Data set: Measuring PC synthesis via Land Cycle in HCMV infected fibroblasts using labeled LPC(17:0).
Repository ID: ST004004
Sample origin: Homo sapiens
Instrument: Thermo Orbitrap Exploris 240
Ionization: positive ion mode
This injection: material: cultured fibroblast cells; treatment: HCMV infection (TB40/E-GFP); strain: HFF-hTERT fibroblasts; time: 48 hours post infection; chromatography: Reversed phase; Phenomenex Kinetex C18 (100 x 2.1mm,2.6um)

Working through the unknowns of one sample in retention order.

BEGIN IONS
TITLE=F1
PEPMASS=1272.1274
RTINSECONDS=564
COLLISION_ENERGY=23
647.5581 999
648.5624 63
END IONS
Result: Ion formula probably C78H152NaO10+. Some main peaks are unassigned, so the spectrum may be mixed.

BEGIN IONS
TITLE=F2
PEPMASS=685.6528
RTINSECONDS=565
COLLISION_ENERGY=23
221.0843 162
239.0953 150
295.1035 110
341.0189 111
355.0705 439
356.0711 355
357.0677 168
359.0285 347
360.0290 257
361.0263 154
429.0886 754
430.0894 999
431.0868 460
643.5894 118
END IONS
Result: Likely siloxane background ion. The spectrum may be mixed.

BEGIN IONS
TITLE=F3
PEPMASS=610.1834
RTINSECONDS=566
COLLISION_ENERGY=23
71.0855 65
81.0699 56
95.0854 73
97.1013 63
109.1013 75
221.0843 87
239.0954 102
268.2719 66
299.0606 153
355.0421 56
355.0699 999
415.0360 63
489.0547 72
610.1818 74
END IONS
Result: Likely siloxane background ion. A better scan would help confirm this. The spectrum may be mixed.

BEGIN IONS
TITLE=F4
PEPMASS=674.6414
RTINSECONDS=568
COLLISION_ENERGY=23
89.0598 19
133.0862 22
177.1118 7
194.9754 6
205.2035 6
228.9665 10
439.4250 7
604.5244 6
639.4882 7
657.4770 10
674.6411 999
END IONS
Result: Composition C42H85NNaO3+; not identified further. This ion alone may not settle the call.

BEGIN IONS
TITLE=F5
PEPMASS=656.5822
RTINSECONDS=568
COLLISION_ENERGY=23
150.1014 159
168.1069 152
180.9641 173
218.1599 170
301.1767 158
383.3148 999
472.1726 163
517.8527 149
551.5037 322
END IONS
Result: Ion C39H78NO6+, likely [M+NH4]+ of C39H74O6; structure open. Likely class: Glycerolipids.
Assigned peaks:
m/z 383.3148 C23H43O4+
m/z 551.5037 C35H67O4+

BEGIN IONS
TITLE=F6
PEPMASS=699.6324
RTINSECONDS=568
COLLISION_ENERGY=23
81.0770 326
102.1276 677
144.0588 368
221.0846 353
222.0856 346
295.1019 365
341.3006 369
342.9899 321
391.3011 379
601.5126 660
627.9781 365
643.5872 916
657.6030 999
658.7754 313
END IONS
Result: Ion formula probably C42H84NO6+. The selected precursor is its M+1 isotope peak.

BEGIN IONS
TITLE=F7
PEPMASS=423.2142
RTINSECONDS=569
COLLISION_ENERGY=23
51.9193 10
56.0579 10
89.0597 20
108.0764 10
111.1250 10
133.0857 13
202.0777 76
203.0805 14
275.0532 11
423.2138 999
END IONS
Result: Unknown.

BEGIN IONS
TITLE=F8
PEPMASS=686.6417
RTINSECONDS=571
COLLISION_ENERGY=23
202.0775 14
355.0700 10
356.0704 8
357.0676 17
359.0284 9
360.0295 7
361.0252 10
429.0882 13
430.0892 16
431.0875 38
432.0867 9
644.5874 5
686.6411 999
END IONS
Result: Ion formula probably C43H85NNaO3+. This ion alone may not settle the call.

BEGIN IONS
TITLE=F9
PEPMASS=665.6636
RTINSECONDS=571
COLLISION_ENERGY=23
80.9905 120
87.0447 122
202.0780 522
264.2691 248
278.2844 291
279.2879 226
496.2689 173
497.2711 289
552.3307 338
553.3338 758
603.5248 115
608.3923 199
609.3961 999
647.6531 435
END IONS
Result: Ion formula probably C43H86NO3+. The selected precursor is its M+1 isotope peak.

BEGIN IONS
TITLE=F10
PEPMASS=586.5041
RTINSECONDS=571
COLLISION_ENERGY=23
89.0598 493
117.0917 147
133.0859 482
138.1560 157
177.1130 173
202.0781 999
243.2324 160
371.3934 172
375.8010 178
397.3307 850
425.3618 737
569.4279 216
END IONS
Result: Composition C34H68NO6+; not identified further. Likely class: Glycerolipids.
Assigned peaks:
m/z 117.0917 C6H13O2+
m/z 243.2324 C15H31O2+
m/z 397.3307 C24H45O4+
m/z 425.3618 C26H49O4+

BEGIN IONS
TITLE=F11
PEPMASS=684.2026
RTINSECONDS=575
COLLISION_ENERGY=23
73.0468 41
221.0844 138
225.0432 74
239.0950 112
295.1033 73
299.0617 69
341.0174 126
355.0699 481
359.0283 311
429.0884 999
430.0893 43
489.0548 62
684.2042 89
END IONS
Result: Likely siloxane background ion.

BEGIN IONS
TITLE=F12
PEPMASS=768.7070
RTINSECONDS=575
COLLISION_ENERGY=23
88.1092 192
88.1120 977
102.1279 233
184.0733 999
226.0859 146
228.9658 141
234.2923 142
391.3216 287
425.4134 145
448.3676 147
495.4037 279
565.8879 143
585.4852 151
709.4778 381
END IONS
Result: Unassigned.

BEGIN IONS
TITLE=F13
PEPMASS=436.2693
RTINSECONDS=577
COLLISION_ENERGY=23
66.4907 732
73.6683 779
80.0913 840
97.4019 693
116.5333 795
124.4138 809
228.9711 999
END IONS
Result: Ion formula probably C24H38NO6+. A better scan would help confirm this. Some main peaks are unassigned, so the spectrum may be mixed.

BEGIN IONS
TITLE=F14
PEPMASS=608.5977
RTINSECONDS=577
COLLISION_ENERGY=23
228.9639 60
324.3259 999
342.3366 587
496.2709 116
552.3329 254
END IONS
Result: Ion C39H78NO3+, likely [M+H]+ of C39H77NO3; structure open. Likely class: Fatty Acyls.
Structure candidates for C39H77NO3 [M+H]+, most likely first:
3-(octadecanoylamino)propyl octadecanoate, CCCCCCCCCCCCCCCCCC(=O)NCCCOC(=O)CCCCCCCCCCCCCCCCC, p=0.13
2-[methyl(octadecanoyl)amino]ethyl octadecanoate, CCCCCCCCCCCCCCCCCC(=O)OCCN(C)C(=O)CCCCCCCCCCCCCCCCC, p=0.04
none of these, p=0.83
Assigned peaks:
m/z 324.3259 C21H42NO+
m/z 342.3366 C21H44NO2+

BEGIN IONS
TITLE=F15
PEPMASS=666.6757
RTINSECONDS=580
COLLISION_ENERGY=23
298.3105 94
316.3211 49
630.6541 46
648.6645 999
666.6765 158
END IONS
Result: A weak lead: Cer 43:0;O2, C43H87NO3, [M+H]+.
Assigned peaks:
m/z 298.3105 C19H40NO+
m/z 316.3211 C19H42NO2+
m/z 630.6541 C43H84NO+
m/z 648.6645 C43H86NO2+
m/z 666.6765 C43H88NO3+ precursor
